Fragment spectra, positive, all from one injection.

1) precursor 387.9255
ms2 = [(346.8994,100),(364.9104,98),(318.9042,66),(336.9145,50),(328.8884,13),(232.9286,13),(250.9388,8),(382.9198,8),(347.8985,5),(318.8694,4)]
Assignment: Likely inorganic or metal-containing ion. Estimated probability 0.80. RT = 5.7 min

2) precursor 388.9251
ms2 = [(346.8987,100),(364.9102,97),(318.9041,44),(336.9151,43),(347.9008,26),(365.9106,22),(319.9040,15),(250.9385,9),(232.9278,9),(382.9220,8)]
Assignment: Likely inorganic or metal-containing ion. Estimated probability 0.80. RT = 5.8 min

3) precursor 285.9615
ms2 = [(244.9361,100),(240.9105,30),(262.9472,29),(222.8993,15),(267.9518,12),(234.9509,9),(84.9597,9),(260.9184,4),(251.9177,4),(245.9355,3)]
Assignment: Likely inorganic or metal-containing ion. Estimated probability 0.80. RT = 5.8 min

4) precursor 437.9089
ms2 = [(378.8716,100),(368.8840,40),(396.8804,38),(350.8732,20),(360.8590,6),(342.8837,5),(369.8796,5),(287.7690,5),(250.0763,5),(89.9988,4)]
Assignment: Likely inorganic or metal-containing ion. Estimated probability 0.80. RT = 6.2 min

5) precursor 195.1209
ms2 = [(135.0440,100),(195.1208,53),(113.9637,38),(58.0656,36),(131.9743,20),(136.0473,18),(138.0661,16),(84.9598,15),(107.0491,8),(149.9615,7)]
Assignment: Ion formula probably C11H16NO2+. The selected precursor is its M+1 isotope peak. Estimated probability 0.83. RT = 6.3 min

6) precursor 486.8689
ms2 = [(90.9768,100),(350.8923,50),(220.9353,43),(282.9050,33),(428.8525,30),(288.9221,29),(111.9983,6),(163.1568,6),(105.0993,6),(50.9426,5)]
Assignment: Likely inorganic or metal-containing ion. Estimated probability 0.80. RT = 6.3 min

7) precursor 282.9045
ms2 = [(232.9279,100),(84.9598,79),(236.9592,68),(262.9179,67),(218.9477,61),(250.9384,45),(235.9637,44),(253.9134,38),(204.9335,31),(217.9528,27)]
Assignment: Likely inorganic or metal-containing ion. Estimated probability 0.80. RT = 6.7 min

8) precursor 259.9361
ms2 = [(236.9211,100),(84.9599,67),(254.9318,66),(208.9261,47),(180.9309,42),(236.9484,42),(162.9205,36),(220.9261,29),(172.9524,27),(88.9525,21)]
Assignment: Likely inorganic or metal-containing ion. Estimated probability 0.80. RT = 6.8 min

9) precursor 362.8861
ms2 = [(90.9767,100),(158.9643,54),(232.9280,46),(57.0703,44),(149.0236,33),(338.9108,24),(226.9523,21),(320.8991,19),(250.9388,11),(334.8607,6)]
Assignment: Likely inorganic or metal-containing ion. Estimated probability 0.80. RT = 7.0 min

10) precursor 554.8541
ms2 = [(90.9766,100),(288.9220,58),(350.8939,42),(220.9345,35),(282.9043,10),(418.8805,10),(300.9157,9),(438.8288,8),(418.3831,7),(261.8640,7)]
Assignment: Likely inorganic or metal-containing ion. Estimated probability 0.80. RT = 7.4 min

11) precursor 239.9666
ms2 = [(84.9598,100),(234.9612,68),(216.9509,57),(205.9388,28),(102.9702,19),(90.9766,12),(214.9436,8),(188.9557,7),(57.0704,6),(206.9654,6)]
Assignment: Probably not a sample metabolite as such: calcium adduct ion, CaC3H6NO9+. Estimated probability 0.56. RT = 7.6 min

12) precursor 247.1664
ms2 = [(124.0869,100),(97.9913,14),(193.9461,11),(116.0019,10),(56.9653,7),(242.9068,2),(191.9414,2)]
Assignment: Possibly a dimer of the ion at 124.0869. RT = 7.8 min

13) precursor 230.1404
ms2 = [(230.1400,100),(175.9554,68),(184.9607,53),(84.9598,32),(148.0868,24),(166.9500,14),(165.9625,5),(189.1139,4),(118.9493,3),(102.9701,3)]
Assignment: Ion formula probably C12H16N5+. The call may need more than this one scan. Some main peaks are unassigned, so the spectrum may be mixed. RT = 7.9 min

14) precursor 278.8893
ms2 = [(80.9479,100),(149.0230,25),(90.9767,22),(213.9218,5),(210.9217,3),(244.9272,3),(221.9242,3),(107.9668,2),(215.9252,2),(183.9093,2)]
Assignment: Likely inorganic or metal-containing ion. Estimated probability 0.80. RT = 8.0 min

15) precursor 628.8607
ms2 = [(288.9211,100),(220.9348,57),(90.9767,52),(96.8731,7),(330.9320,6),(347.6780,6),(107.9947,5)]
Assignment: Likely inorganic or metal-containing ion. Estimated probability 0.80. RT = 8.1 min

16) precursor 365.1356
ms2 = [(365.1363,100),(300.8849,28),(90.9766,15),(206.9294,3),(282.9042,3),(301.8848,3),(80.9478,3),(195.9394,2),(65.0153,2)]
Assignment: Composition C20H22NaO5+; not identified further. This ion alone may not settle the call. RT = 8.2 min

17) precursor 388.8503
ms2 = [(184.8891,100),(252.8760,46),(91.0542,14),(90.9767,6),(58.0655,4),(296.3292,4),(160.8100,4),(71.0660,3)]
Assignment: Likely inorganic or metal-containing ion. Estimated probability 0.80. RT = 8.9 min

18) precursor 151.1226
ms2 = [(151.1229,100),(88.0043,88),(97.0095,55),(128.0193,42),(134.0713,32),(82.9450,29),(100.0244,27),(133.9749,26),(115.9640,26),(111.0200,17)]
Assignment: Not annotated. RT = 9.0 min

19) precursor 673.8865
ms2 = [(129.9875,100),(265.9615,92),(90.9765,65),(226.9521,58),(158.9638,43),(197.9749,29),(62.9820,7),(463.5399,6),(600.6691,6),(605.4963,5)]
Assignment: Likely inorganic or metal-containing ion. Estimated probability 0.80. RT = 9.5 min

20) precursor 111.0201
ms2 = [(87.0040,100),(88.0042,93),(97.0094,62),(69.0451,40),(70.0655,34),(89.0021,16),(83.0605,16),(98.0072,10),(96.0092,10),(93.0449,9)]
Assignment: Unassigned. RT = 9.5 min

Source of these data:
MS platform: Q Exactive
Study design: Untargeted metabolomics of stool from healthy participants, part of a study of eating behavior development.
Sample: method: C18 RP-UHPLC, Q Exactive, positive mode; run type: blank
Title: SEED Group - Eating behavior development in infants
